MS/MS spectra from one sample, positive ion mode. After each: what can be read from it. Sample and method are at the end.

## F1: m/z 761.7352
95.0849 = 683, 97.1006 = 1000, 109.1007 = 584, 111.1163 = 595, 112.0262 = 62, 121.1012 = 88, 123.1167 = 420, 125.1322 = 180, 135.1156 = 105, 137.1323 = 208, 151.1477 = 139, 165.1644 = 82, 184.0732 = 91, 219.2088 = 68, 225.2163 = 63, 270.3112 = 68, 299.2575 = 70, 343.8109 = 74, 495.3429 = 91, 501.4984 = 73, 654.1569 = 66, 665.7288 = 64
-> Ion formula probably C50H97O4+. It comes off at 1722 s.
Peak assignments: 95.0849 = C7H11+; 97.1006 = C7H13+; 109.1007 = C8H13+; 111.1163 = C8H15+; 121.1012 = C9H13+; 123.1167 = C9H15+; 125.1322 = C9H17+; 135.1156 = C10H15+; 137.1323 = C10H17+; 151.1477 = C11H19+; 299.2575 = C18H35O3+

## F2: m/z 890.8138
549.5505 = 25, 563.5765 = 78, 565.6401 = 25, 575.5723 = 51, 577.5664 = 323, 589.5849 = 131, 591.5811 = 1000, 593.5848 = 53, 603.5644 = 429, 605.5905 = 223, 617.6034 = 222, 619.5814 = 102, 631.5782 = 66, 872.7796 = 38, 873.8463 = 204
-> Ion formula probably C56H108NO6+. It comes off at 1723 s.

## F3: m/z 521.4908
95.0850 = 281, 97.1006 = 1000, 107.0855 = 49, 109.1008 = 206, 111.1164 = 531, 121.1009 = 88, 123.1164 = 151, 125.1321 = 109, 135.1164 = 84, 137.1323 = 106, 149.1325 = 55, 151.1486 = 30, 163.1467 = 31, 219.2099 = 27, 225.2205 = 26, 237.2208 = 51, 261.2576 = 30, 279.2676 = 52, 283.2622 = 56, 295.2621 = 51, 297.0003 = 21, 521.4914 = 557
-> Candidate ion formulas, none certain: C34H65O3+ 0.87. Assuming C34H65O3+: fragment formulas: 295.2621 C19H35O2+, 283.2622 C18H35O2+, 279.2676 C19H35O+, 237.2208 C16H29O+, 149.1325 C11H17+, 137.1323 C10H17+, 135.1164 C10H15+, 125.1321 C9H17+, 123.1164 C9H15+, 121.1009 C9H13+, 111.1164 C8H15+, 109.1008 C8H13+, 107.0855 C8H11+, 97.1006 C7H13+, 95.0850 C7H11+. It comes off at 1724 s.

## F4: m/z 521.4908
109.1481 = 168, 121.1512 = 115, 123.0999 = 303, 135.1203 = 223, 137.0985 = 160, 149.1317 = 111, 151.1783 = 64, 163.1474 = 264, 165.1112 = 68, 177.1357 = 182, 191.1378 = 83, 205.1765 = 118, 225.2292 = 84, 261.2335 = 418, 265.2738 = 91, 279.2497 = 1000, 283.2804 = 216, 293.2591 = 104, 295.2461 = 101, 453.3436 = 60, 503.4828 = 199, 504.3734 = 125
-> Small ions: 163.1474 C12H19+, 149.1317 C11H17+. It comes off at 1724 s.

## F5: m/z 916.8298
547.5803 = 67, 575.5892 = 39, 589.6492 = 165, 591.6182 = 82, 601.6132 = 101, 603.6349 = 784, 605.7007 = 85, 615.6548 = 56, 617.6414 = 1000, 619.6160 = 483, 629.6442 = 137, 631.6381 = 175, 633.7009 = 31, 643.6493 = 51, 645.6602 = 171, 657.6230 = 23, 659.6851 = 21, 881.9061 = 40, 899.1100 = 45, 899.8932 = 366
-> Ion formula probably C58H110NO6+. It comes off at 1725 s.

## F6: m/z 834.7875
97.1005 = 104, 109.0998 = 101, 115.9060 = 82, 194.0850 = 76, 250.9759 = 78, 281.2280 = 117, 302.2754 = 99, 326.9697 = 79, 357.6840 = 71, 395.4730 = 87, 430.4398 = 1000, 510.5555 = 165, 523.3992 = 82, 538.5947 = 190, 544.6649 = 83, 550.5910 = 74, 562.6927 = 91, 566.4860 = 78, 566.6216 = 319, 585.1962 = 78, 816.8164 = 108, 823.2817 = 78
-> Ion formula probably C53H104NO5+. (p = 0.86). It comes off at 1725 s.
Peak assignments: 97.1005 = C7H13+; 430.4398 = C30H56N+; 550.5910 = C37H76NO+; 566.6216 = C38H80NO+

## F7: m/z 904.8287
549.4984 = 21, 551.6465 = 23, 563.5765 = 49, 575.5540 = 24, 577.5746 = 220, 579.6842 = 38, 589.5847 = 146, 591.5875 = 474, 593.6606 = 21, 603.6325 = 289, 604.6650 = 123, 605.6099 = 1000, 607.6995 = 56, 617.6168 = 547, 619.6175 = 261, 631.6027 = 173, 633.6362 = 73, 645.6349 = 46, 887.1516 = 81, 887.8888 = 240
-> Ion formula probably C57H110NO6+. It comes off at 1729 s.

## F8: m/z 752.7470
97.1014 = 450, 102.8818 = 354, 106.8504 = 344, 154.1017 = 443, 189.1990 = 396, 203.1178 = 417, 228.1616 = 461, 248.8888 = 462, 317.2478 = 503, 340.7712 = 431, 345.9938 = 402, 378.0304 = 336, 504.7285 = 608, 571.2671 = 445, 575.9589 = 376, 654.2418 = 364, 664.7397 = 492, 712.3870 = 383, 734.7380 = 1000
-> Likely the lipid Cer 48:0;O3 (C48H97NO4, [M+H]+). It comes off at 1729 s.

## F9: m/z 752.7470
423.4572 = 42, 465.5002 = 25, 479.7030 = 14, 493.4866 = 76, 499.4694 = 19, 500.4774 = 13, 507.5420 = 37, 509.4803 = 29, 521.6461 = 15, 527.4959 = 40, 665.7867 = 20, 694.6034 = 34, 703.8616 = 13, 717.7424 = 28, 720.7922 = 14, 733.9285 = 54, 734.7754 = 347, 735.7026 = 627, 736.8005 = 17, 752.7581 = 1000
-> Ion formula probably C48H98NO4+. This scan alone may not settle the call. It comes off at 1729 s.

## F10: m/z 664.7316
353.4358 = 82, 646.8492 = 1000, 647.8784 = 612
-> Reads as inorganic or metal-containing ion. This scan alone may not settle the call. (p = 0.78). It comes off at 1731 s.

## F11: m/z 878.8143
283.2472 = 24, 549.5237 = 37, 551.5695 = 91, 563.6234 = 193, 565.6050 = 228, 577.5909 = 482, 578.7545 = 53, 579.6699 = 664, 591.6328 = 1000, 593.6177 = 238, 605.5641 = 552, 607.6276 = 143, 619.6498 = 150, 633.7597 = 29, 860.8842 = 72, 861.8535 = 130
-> Ion formula probably C55H108NO6+. It comes off at 1731 s.

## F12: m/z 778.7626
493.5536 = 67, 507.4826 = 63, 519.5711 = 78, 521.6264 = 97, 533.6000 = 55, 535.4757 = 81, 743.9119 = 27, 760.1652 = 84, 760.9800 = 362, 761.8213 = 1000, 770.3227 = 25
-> Ion formula probably C50H100NO4+. This scan alone may not settle the call. Much of the strong signal is not assigned to this ion. It comes off at 1732 s.

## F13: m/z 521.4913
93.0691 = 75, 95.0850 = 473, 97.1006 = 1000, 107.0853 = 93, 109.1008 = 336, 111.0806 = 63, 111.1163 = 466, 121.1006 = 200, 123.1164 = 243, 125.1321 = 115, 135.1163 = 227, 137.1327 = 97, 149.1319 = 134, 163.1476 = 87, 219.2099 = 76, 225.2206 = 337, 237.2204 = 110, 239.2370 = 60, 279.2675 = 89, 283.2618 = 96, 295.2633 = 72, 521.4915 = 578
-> Candidate ion formulas, none certain: C34H65O3+ 0.89. Assuming C34H65O3+: peaks explained: 295.2633 C19H35O2+, 283.2618 C18H35O2+, 279.2675 C19H35O+, 239.2370 C16H31O+, 237.2204 C16H29O+, 225.2206 C15H29O+, 219.2099 C16H27+, 163.1476 C12H19+, 149.1319 C11H17+, 137.1327 C10H17+, 135.1163 C10H15+, 125.1321 C9H17+, 123.1164 C9H15+, 121.1006 C9H13+, 111.1163 C8H15+, 111.0806 C7H11O+, 109.1008 C8H13+, 107.0853 C8H11+, 97.1006 C7H13+, 95.0850 C7H11+, 93.0691 C7H9+. It comes off at 1733 s.

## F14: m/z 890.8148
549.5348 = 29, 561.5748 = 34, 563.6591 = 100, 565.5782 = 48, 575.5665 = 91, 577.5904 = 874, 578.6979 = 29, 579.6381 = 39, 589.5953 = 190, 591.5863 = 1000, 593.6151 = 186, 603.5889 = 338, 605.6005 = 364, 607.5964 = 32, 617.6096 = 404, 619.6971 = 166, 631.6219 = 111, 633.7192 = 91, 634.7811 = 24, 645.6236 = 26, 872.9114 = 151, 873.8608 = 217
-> Ion formula probably C56H108NO6+. It comes off at 1733 s.

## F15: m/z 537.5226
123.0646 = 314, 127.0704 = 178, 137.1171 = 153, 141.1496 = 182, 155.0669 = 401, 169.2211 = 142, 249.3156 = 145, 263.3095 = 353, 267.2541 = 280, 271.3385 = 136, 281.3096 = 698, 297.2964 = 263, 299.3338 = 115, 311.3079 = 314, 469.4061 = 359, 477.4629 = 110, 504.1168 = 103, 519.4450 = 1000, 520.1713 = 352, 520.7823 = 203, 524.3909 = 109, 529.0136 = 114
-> Ion formula probably C35H69O3+. This scan alone may not settle the call. It comes off at 1734 s.

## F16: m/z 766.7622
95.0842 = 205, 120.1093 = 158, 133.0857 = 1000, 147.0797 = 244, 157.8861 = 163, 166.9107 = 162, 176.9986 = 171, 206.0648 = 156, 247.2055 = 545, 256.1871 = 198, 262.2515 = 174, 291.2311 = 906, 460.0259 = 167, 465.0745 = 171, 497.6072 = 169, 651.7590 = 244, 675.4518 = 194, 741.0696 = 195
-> Ion formula probably C49H100NO4+. (p = 0.55). It comes off at 1735 s.
Peak assignments: 147.0797 = C10H11O+; 247.2055 = C17H27O+; 262.2515 = C18H32N+; 291.2311 = C19H31O2+

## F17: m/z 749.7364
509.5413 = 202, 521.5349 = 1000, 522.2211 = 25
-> Ion formula probably C49H97O4+. Much of the strong signal is not assigned to this ion. It comes off at 1735 s.

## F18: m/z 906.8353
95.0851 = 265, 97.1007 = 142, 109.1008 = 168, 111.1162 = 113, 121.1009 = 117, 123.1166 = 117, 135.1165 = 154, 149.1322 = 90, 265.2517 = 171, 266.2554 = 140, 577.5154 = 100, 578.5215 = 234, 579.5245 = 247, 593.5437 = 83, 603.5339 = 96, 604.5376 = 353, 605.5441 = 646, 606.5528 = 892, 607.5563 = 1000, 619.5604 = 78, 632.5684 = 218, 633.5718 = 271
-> Ion formula probably C57H110NO6+. What was isolated is the M+2 isotope of that ion. It comes off at 1737 s.

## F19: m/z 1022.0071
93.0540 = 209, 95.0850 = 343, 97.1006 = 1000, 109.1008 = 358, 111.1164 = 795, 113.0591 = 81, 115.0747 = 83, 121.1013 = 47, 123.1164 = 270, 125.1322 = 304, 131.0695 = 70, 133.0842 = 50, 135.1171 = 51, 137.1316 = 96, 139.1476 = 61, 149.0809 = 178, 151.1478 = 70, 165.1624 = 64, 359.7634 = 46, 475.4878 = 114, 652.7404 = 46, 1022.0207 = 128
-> [M+H]+ of C66H132O6; best candidate, uncertain: CC1CCCCCCCCCCCCOCC(CO)OCCCCCCCCCCCCC(C)CCC(C)CCCCCCCCCCCCOCC(CO)OCCCCCCCCCCCCC(C)CC1. (p = 0.52). It comes off at 1737 s.
Possible structures for C66H132O6 [M+H]+ (probability): CC1CCCCCCCCCCCCOCC(CO)OCCCCCCCCCCCCC(C)CCC(C)CCCCCCCCCCCCOCC(CO)OCCCCCCCCCCCCC(C)CC1 (0.52); none of these (0.48)
Peak assignments: 93.0540 = C3H9O3+; 95.0850 = C7H11+; 97.1006 = C7H13+; 109.1008 = C8H13+; 111.1164 = C8H15+; 113.0591 = C6H9O2+; 115.0747 = C6H11O2+; 121.1013 = C9H13+; 123.1164 = C9H15+; 125.1322 = C9H17+; 131.0695 = C6H11O3+; 135.1171 = C10H15+; 137.1316 = C10H17+; 139.1476 = C10H19+; 149.0809 = C6H13O4+; 151.1478 = C11H19+; 165.1624 = C12H21+; 475.4878 = C33H63O+

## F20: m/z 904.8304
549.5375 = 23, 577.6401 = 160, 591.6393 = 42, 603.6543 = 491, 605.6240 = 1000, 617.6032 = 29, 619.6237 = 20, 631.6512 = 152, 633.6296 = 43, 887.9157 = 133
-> Likely formula C57H106O6 ([M+NH4]+, ion C57H110NO6+). This scan alone may not settle the call. (p = 0.71). It comes off at 1739 s.
Peak assignments: 605.6240 = C41H81O2+

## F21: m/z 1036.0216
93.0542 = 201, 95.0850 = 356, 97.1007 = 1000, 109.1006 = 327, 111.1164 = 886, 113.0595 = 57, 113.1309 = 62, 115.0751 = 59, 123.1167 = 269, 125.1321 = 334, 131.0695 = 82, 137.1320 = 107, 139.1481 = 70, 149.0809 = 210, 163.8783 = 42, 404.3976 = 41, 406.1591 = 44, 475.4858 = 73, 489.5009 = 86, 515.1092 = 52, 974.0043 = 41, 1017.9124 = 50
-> Small ions: 139.1481 C10H19+, 137.1320 C10H17+, 125.1321 C9H17+, 123.1167 C9H15+, 115.0751 C6H11O2+, 113.0595 C6H9O2+, 111.1164 C8H15+, 109.1006 C8H13+, 97.1007 C7H13+, 95.0850 C7H11+, 93.0542 C3H9O3+. It comes off at 1739 s.

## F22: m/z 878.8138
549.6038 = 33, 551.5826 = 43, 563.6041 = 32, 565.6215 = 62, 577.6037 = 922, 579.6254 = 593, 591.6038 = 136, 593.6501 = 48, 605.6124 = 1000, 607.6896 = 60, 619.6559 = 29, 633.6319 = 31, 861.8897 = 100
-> Ion formula probably C55H108NO6+. This scan alone may not settle the call. It comes off at 1741 s.

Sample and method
Source given for the study: soil microbial community
Instrument: LTQ Orbitrap Velos Pro
Study design: Arid grassland soil was dried at 45 C for 7 days to simulate summer drought, then wet to 19% water content. The soil lipidome was profiled over the first 180 min after wet-up, compared with the dry soil at 0 min.
Time: 10 min after wet-up
Material: arid grassland soil
Treatment: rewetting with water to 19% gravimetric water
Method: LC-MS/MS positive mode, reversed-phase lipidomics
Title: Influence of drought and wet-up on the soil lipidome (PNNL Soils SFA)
